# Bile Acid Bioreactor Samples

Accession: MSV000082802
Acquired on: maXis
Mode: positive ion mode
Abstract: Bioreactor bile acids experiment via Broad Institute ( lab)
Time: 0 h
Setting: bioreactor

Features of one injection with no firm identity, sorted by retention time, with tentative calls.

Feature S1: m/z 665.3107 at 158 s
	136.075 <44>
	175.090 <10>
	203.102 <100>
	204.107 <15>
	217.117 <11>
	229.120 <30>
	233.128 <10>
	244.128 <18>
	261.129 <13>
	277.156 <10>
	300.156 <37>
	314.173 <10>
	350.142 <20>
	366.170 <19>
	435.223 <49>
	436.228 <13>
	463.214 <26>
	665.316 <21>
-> C30H45N6O11+; most likely C30H44N6O11 as [M+H]+. No structure assigned. (p = 0.75).
Peaks: 665.316 precursor; 366.170 C22H24NO4+; 244.128 C10H18N3O4+; 233.128 C13H17N2O2+; 136.075 C8H10NO+

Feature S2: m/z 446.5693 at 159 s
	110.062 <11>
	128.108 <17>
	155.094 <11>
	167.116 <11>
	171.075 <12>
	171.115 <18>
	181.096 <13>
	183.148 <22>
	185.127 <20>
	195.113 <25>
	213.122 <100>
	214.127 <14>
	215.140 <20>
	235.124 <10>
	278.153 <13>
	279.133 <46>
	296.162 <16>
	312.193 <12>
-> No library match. Formula: undetermined.

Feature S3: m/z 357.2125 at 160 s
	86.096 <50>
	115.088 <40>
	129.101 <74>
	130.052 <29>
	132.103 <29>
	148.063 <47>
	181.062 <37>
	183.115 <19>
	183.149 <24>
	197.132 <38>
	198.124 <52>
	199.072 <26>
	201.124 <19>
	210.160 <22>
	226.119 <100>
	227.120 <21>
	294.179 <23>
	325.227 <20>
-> Tentative composition C16H29N4O5+. (p = 0.81).
Peaks: 294.179 C15H24N3O3+ loss of CH5NO2; 226.119 C10H16N3O3+; 210.160 C11H20N3O+; 201.124 C9H17N2O3+; 199.072 C8H11N2O4+; 198.124 C9H16N3O2+; 183.149 C10H19N2O+; 181.062 C8H9N2O3+; 132.103 C6H14NO2+; 129.101 C6H13N2O+; 115.088 C5H11N2O+; 86.096 C5H12N+

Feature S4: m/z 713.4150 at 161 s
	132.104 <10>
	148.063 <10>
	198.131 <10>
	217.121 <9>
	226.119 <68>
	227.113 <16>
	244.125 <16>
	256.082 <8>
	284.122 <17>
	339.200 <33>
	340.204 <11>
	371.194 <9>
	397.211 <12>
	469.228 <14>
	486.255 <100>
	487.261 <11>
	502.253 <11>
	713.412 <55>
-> Tentative composition C32H57N8O10+. Class: Carboxylic acids and derivatives. This scan alone may not settle the call. (p = 0.90).
Peaks: 713.412 precursor; 502.253 C21H36N5O9+; 244.125 C5H18N5O6+; 226.119 C10H16N3O3+

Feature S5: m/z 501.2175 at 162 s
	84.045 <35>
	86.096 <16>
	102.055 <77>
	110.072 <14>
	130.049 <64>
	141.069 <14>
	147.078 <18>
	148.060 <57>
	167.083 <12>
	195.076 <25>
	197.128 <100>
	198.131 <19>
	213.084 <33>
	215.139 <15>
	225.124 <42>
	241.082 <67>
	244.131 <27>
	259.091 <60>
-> C21H33N4O10+; most likely C21H32N4O10 as [M+H]+. No structure assigned. Class: Polypeptides. (p = 0.85).
Ranked candidates for C21H32N4O10 [M+H]+: CC(C)CC(NC(=O)C1CCC(=O)N1)C(=O)NC(CCC(=O)O)C(=O)NC(CCC(=O)O)C(=O)O (in silico) (8%); CCC(C)C(NC(=O)C1CCC(=O)N1)C(=O)NC(CCC(=O)O)C(=O)NC(CCC(=O)O)C(=O)O (in silico) (7%); not listed (85%)
Peaks: 241.082 C10H13N2O5+; 225.124 C11H17N2O3+; 215.139 C10H19N2O3+; 197.128 C10H17N2O2+; 195.076 C9H11N2O3+; 167.083 C8H11N2O2+; 148.060 C5H10NO4+; 147.078 C5H11N2O3+; 141.069 C11H9+; 130.049 C5H8NO3+; 110.072 C5H8N3+; 102.055 C4H8NO2+; 86.096 C5H12N+; 84.045 C4H6NO+

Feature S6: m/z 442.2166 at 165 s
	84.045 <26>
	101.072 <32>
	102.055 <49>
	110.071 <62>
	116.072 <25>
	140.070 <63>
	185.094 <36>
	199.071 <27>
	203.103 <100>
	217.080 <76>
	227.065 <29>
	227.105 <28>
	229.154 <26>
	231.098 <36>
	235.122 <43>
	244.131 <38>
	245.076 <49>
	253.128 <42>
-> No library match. Formula candidates: C24H32N3O3S+ 0.20. Small ions: 116.072 C5H10NO2+, 102.055 C4H8NO2+, 101.072 C4H9N2O+.

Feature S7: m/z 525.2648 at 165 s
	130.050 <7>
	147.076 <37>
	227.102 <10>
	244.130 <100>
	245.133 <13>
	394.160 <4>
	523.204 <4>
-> C23H37N6O8+; most likely C23H36N6O8 as [M+H]+. No structure assigned. Class: Polypeptides. (p = 0.88).
Ranked candidates for C23H36N6O8 [M+H]+: CC(C)CC(NC(=O)CNC(=O)C1CCC(=O)N1)C(=O)N1CCCC1C(=O)NC(CCC(N)=O)C(=O)O (in silico) (6%); CCC(C)C(NC(=O)CNC(=O)C1CCC(=O)N1)C(=O)N1CCCC1C(=O)NC(CCC(N)=O)C(=O)O (in silico) (4%); not listed (90%)
Peaks: 394.160 C18H24N3O7+; 244.130 C10H18N3O4+; 147.076 C5H11N2O3+; 130.050 C5H8NO3+

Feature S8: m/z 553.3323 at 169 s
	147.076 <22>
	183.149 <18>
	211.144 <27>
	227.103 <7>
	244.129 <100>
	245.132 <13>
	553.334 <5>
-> Tentatively CC(C)CC(N)C(=O)N1CCCC1C(=O)NC(C(=O)N1CCCC1C(=O)NC(CCC(N)=O)C(=O)O)C(C)C or a related isomer (C26H44N6O7, [M+H]+). (p = 0.54).
Ranked candidates for C26H44N6O7 [M+H]+: CC(C)CC(N)C(=O)N1CCCC1C(=O)NC(C(=O)N1CCCC1C(=O)NC(CCC(N)=O)C(=O)O)C(C)C (54%); CCC(C)C(N)C(=O)N1CCCC1C(=O)NC(C(=O)N1CCCC1C(=O)NC(CCC(N)=O)C(=O)O)C(C)C (in silico) (7%); not listed (39%)
Peaks: 553.334 precursor; 244.129 C10H18N3O4+; 211.144 C11H19N2O2+; 183.149 C10H19N2O+; 147.076 C5H11N2O3+

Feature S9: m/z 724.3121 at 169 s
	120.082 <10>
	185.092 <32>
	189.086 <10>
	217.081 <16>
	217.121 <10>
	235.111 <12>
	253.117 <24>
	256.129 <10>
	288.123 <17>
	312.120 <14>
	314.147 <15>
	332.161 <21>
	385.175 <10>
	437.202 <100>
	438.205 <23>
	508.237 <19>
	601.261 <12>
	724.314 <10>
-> C31H46N7O13+; most likely C31H45N7O13 as [M+H]+. No structure assigned. Class: Polypeptides. (p = 0.88).
Ranked candidates for C31H45N7O13 [M+H]+: CC(NC(=O)C(CCC(=O)O)NC(=O)C(N)CO)C(=O)N1CCCC1C(=O)NC(CO)C(=O)NC(Cc1ccccc1)C(=O)NC(CO)C(=O)O (in silico) (16%); CC(NC(=O)C(CO)NC(=O)C(N)CCC(=O)O)C(=O)N1CCCC1C(=O)NC(CO)C(=O)NC(Cc1ccccc1)C(=O)NC(CO)C(=O)O (in silico) (4%); not listed (80%)
Peaks: 724.314 precursor; 235.111 C17H15O+; 185.092 C8H13N2O3+; 120.082 C8H10N+

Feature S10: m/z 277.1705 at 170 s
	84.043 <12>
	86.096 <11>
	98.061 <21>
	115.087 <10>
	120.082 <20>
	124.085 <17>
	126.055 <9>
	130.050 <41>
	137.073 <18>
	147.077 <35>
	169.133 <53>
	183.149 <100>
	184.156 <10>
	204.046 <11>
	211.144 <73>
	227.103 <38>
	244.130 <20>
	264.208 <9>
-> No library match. Formula: undetermined. Small ions: 115.087 C5H11N2O+, 86.096 C5H12N+.

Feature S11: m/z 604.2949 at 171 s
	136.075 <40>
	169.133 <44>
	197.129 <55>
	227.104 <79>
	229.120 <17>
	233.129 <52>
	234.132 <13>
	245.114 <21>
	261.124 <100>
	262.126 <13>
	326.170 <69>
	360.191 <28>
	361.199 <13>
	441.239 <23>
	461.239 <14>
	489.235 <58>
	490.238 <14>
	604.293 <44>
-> [M+H]+ of C29H41N5O9; probably beta-casochemotide-1, CC(C)C(NC(=O)C1CCCN1C(=O)C(N)Cc1ccc(O)cc1)C(=O)NC(CCC(=O)O)C(=O)N1CCCC1C(=O)O or a near isomer. Class: Polypeptides. (p = 0.73).
Ranked candidates for C29H41N5O9 [M+H]+: beta-casochemotide-1, CC(C)C(NC(=O)C1CCCN1C(=O)C(N)Cc1ccc(O)cc1)C(=O)NC(CCC(=O)O)C(=O)N1CCCC1C(=O)O (73%); not listed (27%)
Peaks: 604.293 precursor; 489.235 C24H33N4O7+; 261.124 C14H17N2O3+; 245.114 C10H17N2O5+; 233.129 C13H17N2O2+; 227.104 C10H15N2O4+; 197.129 C10H17N2O2+; 169.133 C9H17N2O+; 136.075 C8H10NO+

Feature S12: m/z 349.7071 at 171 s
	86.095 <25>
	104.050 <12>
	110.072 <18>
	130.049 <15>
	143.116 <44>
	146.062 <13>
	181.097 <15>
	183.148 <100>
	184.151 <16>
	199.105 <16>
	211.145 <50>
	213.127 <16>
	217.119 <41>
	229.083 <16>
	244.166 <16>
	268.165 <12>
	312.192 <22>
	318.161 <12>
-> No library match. Formula: undetermined. Small ions: 86.095 C5H12N+. Often a marker: 86.095 (leucine or isoleucine immonium); isomers are possible.

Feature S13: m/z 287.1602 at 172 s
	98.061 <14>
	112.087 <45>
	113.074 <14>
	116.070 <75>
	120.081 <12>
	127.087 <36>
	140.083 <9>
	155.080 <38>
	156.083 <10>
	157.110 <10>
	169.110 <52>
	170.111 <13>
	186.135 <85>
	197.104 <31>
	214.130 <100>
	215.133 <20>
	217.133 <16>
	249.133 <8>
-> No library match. Formula candidates: C13H23N2O5+ 0.16. Small ions: 116.070 C5H10NO2+.

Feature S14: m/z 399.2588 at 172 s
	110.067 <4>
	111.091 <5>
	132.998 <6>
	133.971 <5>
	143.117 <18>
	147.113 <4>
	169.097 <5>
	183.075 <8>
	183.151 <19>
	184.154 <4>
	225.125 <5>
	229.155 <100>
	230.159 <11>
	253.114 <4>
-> C19H35N4O5+; most likely C19H34N4O5 as [M+H]+. No structure assigned. (p = 0.80).
Ranked candidates for C19H34N4O5 [M+H]+: CCC(C)C(NC(=O)C1CCCN1C(=O)C(NC(=O)C(C)N)C(C)C)C(=O)O (21%); CCC(C)C(NC(=O)C1CCCN1C(=O)C(NC(=O)CN)C(C)CC)C(=O)O (in silico) (3%); not listed (76%)
Peaks: 229.155 C11H21N2O3+; 225.125 C11H17N2O3+; 183.075 C8H11N2O3+; 169.097 C8H13N2O2+; 147.113 C6H15N2O2+; 143.117 C7H15N2O+; 111.091 C6H11N2+

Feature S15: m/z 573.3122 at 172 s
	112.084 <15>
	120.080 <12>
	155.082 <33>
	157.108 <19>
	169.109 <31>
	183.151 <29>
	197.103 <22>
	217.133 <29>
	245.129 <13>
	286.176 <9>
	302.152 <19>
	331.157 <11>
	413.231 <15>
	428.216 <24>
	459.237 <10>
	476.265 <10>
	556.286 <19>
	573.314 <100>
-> C27H41N8O6+; most likely C27H40N8O6 as [M+H]+. No structure assigned. This scan alone may not settle the call. (p = 0.92).
Peaks: 573.314 precursor; 556.286 C27H38N7O6+ loss of NH3; 476.265 C22H34N7O5+ loss of C5H7NO; 459.237 C22H31N6O5+; 217.133 C13H17N2O+; 183.151 C10H19N2O+; 169.109 C7H13N4O+; 157.108 C6H13N4O+; 155.082 C7H11N2O2+; 120.080 C8H10N+

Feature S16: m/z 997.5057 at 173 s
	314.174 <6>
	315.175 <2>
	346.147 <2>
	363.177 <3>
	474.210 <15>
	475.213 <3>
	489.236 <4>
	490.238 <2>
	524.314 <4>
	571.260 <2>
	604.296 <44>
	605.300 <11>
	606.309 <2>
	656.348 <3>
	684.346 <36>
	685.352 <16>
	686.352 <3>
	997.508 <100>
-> Tentative composition C46H69N12O13+. (p = 0.58)

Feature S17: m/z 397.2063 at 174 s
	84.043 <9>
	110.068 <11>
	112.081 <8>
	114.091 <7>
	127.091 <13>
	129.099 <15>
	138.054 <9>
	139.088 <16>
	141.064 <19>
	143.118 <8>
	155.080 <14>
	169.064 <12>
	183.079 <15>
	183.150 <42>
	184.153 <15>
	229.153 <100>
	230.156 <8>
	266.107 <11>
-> C18H29N4O6+; most likely C18H28N4O6 as [M+H]+. No structure assigned. This scan alone may not settle the call. (p = 0.77).
Peaks: 229.153 C11H21N2O3+; 183.150 C10H19N2O+; 169.064 C12H9O+; 155.080 C7H11N2O2+; 143.118 C7H15N2O+; 141.064 C6H9N2O2+; 139.088 C7H11N2O+; 138.054 C7H8NO2+; 114.091 C6H12NO+

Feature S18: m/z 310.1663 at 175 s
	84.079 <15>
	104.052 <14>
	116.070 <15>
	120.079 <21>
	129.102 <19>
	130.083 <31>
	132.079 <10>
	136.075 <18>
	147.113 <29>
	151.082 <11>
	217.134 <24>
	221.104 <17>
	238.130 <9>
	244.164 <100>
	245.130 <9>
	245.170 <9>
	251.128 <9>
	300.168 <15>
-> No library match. Formula: undetermined. Small ions: 116.070 C5H10NO2+, 84.079 C5H10N+.

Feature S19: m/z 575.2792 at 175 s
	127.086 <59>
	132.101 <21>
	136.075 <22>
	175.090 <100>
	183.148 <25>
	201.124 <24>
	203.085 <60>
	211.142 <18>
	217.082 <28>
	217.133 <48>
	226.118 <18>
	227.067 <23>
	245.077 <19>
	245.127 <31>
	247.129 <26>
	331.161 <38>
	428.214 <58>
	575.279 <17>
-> C27H39N6O8+; most likely C27H38N6O8 as [M+H]+. No structure assigned. (p = 0.88).
Ranked candidates for C27H38N6O8 [M+H]+: CC(NC(=O)CNC(=O)C1CCCN1C(=O)C1CCCN1C(=O)C(N)Cc1ccccc1)C(=O)NC(CO)C(=O)O (in silico) (14%); NC(=O)CCC(NC(=O)C1CCCN1C(=O)C1CCCN1C(=O)C(N)Cc1ccccc1)C(=O)NC(CO)C(=O)O (7%); not listed (79%)
Peaks: 575.279 precursor; 226.118 C10H16N3O3+; 217.133 C13H17N2O+; 203.085 C16H11+; 201.124 C9H17N2O3+; 136.075 C8H10NO+; 132.101 C6H14NO2+; 127.086 C6H11N2O+

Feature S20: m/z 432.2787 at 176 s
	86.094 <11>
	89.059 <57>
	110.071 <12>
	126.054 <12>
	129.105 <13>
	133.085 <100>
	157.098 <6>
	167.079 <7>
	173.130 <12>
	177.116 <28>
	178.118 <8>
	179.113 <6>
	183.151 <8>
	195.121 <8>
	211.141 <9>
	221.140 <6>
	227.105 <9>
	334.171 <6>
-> Tentative composition C18H42NO10+. This scan alone may not settle the call. (p = 0.80).
Peaks: 227.105 C15H15O2+; 195.121 C8H19O5+; 133.085 C6H13O3+; 126.054 C6H8NO2+; 89.059 C4H9O2+

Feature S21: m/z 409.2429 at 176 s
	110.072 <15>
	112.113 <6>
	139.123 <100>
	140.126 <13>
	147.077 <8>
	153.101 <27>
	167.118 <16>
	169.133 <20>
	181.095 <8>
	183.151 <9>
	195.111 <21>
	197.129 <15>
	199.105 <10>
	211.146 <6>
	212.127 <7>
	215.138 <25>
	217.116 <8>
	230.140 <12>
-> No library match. Formula: undetermined. Small ions: 112.113 C7H14N+.

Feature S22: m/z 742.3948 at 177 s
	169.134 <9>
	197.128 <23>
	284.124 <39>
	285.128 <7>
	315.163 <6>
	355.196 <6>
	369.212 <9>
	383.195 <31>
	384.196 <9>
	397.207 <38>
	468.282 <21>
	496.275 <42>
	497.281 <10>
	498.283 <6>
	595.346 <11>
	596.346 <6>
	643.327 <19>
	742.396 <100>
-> Tentatively CCC(C)C(NC(=O)C(CCC(=O)O)NC(=O)CNC(=O)C1CCCN1C(=O)C(N)C(C)C)C(=O)NC(C(=O)NC(CCC(=O)O)C(=O)O)C(C)C or a related isomer (C33H55N7O12, [M+H]+). (p = 0.61).
Ranked candidates for C33H55N7O12 [M+H]+: CCC(C)C(NC(=O)C(CCC(=O)O)NC(=O)CNC(=O)C1CCCN1C(=O)C(N)C(C)C)C(=O)NC(C(=O)NC(CCC(=O)O)C(=O)O)C(C)C (61%); CC(C)CC(NC(=O)C(CCC(=O)O)NC(=O)CNC(=O)C1CCCN1C(=O)C(N)C(C)C)C(=O)NC(C(=O)NC(CCC(=O)O)C(=O)O)C(C)C (in silico) (3%); not listed (36%)
Peaks: 742.396 precursor; 643.327 C28H47N6O11+ loss of C5H9NO; 197.128 C10H17N2O2+; 169.134 C9H17N2O+

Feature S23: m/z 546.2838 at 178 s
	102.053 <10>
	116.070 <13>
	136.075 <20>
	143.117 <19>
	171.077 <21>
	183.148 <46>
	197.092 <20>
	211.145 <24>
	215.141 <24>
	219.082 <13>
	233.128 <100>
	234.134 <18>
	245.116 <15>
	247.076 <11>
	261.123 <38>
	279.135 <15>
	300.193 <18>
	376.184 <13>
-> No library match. Formula: undetermined. Small ions: 116.070 C5H10NO2+, 102.053 C4H8NO2+.

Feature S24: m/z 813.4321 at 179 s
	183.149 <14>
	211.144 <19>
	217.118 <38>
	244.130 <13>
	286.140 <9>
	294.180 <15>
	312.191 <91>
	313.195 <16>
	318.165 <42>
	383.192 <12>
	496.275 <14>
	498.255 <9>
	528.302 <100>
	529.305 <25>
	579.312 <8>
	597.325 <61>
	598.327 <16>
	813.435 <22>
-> C36H61N8O13+; most likely C36H60N8O13 as [M+H]+. No structure assigned. (p = 0.81).
Peaks: 813.435 precursor; 211.144 C11H19N2O2+; 183.149 C10H19N2O+

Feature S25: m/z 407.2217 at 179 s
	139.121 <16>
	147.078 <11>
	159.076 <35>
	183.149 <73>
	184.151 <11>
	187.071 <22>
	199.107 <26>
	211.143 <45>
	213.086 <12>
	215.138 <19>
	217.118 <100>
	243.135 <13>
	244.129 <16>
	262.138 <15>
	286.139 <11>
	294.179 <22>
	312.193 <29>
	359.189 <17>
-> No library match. Formula candidates: C18H35N2O6S+ 0.11.
